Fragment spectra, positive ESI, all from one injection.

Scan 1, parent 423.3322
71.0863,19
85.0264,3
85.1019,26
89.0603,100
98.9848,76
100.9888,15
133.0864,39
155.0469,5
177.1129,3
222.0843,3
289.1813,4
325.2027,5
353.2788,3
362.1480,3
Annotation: [M+H]+ of C22H46O7; a weak lead is CCCCCCCCCCOCCOCCOCCOCCOCCOCCO or something close to it. Likely class: Organooxygen compounds. Eluted at 17.5 min.
Structure candidates for C22H46O7 [M+H]+, most likely first: CCCCCCCCCCOCCOCCOCCOCCOCCOCCO 0.67; other 0.33
Peak assignments: 133.0864: C6H13O3+; 89.0603: C4H9O2+; 85.1019: C6H13+; 71.0863: C5H11+

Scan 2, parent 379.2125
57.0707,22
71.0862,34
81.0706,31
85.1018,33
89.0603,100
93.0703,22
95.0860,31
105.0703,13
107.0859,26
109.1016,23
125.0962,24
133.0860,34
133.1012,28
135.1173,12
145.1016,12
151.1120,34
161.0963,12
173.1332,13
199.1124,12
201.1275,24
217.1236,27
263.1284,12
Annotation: Ion formula probably C21H31O6+. Another ion of the same compound would help confirm this. Eluted at 17.5 min.
Peak assignments: 263.1284: C15H19O4+; 217.1236: C14H17O2+; 201.1275: C14H17O+; 199.1124: C14H15O+; 173.1332: C13H17+; 161.0963: C11H13O+; 151.1120: C10H15O+; 145.1016: C11H13+; 135.1173: C10H15+; 133.1012: C10H13+; 125.0962: C8H13O+; 109.1016: C8H13+; 107.0859: C8H11+; 105.0703: C8H9+; 95.0860: C7H11+; 93.0703: C7H9+; 85.1018: C6H13+; 81.0706: C6H9+; 71.0862: C5H11+; 57.0707: C4H9+

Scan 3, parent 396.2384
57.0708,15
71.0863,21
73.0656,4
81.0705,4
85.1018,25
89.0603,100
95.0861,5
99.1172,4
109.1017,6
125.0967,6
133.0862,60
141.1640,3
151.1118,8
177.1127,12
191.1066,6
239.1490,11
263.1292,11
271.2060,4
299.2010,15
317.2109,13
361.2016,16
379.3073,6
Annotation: Ion C21H34NO6+, likely [M+NH4]+ of C21H30O6; structure open. A better scan would help confirm this. Eluted at 17.5 min.
Peak assignments: 361.2016: C21H29O5+ loss of H2O + NH3; 317.2109: C20H29O3+ loss of CH5NO3; 299.2010: C20H27O2+ loss of CH7NO4; 271.2060: C19H27O+; 263.1292: C15H19O4+; 239.1490: C10H23O6+; 191.1066: C12H15O2+; 151.1118: C10H15O+; 125.0967: C8H13O+; 109.1017: C8H13+; 99.1172: C7H15+; 95.0861: C7H11+; 85.1018: C6H13+; 81.0705: C6H9+; 73.0656: C4H9O+; 71.0863: C5H11+; 57.0708: C4H9+

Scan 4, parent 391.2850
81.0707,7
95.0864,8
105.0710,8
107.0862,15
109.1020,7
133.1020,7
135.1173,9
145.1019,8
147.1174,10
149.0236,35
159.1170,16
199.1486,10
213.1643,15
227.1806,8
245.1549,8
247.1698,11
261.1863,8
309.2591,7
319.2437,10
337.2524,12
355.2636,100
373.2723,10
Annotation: [M+H]+ of C24H38O4; probably 12-Ketolithocholic acid, CC(CCC(=O)O)C1CCC2C3CCC4CC(O)CCC4(C)C3CC(=O)C12C or a near isomer. Eluted at 17.5 min.
Structure candidates for C24H38O4 [M+H]+, most likely first: 12-Ketolithocholic acid, CC(CCC(=O)O)C1CCC2C3CCC4CC(O)CCC4(C)C3CC(=O)C12C 0.27; 3beta-Hydroxy-11-oxo-5beta-cholan-24-oic Acid, CC(CCC(=O)O)C1CCC2C3CCC4CC(O)CCC4(C)C3C(=O)CC12C 0.12; 3alpha,7beta-Dihydroxy-5beta-chol-22-en-24-oic Acid, CC(C=CC(=O)O)C1CCC2C3C(O)CC4CC(O)CCC4(C)C3CCC12C 0.06; 7beta-Hydroxy-12-oxo-5beta-cholan-24-oic Acid, CC(CCC(=O)O)C1CCC2C3C(O)CC4CCCCC4(C)C3CC(=O)C12C 0.05; other 0.50
Peak assignments: 355.2636: C24H35O2+ loss of 2 H2O; 337.2524: C24H33O+ loss of 3 H2O; 319.2437: C24H31+ loss of H8O4; 309.2591: C23H33+ loss of CH6O4; 261.1863: C17H25O2+; 247.1698: C16H23O2+; 245.1549: C16H21O2+; 227.1806: C17H23+; 213.1643: C16H21+; 199.1486: C15H19+; 159.1170: C12H15+; 149.0236: C8H5O3+; 147.1174: C11H15+; 145.1019: C11H13+; 135.1173: C10H15+; 133.1020: C10H13+; 109.1020: C8H13+; 107.0862: C8H11+; 105.0710: C8H9+; 95.0864: C7H11+; 81.0707: C6H9+

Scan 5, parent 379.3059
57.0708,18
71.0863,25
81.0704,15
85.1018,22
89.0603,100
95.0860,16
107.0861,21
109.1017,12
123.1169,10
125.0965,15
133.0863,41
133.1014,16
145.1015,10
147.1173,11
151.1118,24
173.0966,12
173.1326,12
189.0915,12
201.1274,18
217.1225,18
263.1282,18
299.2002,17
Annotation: Ion C20H43O6+, likely [M+H]+ of C20H42O6; structure open. A better scan would help confirm this. Eluted at 17.5 min.
Structure candidates for C20H42O6 [M+H]+, most likely first: 2-[2-[2-[2-(2-decoxyethoxy)ethoxy]ethoxy]ethoxy]ethanol, CCCCCCCCCCOCCOCCOCCOCCOCCO 0.26; CCCCCCC(C)CCOCCOCCOCCOCCOCCO 0.04; CC(C)CCCCCCCOCCOCCOCCOCCOCCO 0.04; CCCCCCCCC(C)OCCOCCOCCOCCOCCO 0.04; CCCCCC(C)CCCOCCOCCOCCOCCOCCO 0.03; other 0.59
Peak assignments: 173.1326: C13H17+; 151.1118: C10H15O+; 147.1173: C11H15+; 145.1015: C11H13+; 133.1014: C10H13+; 133.0863: C6H13O3+; 125.0965: C8H13O+; 123.1169: C9H15+; 109.1017: C8H13+; 107.0861: C8H11+; 95.0860: C7H11+; 89.0603: C4H9O2+; 85.1018: C6H13+; 81.0704: C6H9+; 71.0863: C5H11+; 57.0708: C4H9+

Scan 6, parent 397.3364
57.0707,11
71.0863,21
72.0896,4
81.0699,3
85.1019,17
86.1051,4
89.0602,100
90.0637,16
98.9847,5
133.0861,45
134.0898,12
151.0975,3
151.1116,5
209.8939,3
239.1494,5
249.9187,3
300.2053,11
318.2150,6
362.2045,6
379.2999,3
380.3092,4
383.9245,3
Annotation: Ion C20H46NO6+, likely [M+NH4]+ of C20H42O6; structure open. Likely class: Organooxygen compounds. What was isolated is the M+1 isotope of that ion. Eluted at 17.5 min.

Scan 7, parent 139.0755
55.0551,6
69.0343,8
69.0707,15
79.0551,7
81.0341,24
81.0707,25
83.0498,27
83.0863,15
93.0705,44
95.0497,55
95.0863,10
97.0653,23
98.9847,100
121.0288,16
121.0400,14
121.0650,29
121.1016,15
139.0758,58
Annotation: Ion C8H11O2+, likely [M+H]+ of C8H10O2; structure open. Eluted at 17.5 min.
Structure candidates for C8H10O2 [M+H]+, most likely first: 4-Hydroxyphenylethanol, OCCc1ccc(O)cc1 0.22; 4-[(1S)-1-hydroxyethyl]phenol, CC(O)c1ccc(O)cc1 0.08; OCC(O)c1ccccc1 0.04; Anisyl alcohol, COc1ccc(CO)cc1 0.04; other 0.62
Peak assignments: 139.0758: C8H11O2+ (precursor); 121.0650: C8H9O+ loss of H2O; 97.0653: C6H9O+ loss of C2H2O; 95.0863: C7H11+ loss of CO2; 95.0497: C6H7O+ loss of C2H4O; 93.0705: C7H9+ loss of CH2O2; 83.0863: C6H11+ loss of C2O2; 83.0498: C5H7O+ loss of C3H4O; 81.0707: C6H9+ loss of C2H2O2; 81.0341: C5H5O+ loss of C3H6O; 79.0551: C6H7+ loss of C2H4O2; 69.0707: C5H9+ loss of C3H2O2; 69.0343: C4H5O+ loss of C4H6O; 55.0551: C4H7+ loss of C4H4O2

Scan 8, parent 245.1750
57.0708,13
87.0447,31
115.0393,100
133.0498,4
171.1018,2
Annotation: Ion C13H25O4+, likely [M+H]+ of C13H24O4; structure open. Eluted at 17.5 min.
Peak assignments: 133.0498: C5H9O4+; 115.0393: C5H7O3+; 87.0447: C4H7O2+; 57.0708: C4H9+

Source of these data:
Source: Mus musculus
Mass spectrometer: Q-Exactive
Study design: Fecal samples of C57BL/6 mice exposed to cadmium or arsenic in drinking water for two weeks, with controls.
Medium: drinking water
Strain: C57BL/6
Material: feces
Time: 2 weeks exposure
Method: nanoLC Q-Exactive positive DDA
Project: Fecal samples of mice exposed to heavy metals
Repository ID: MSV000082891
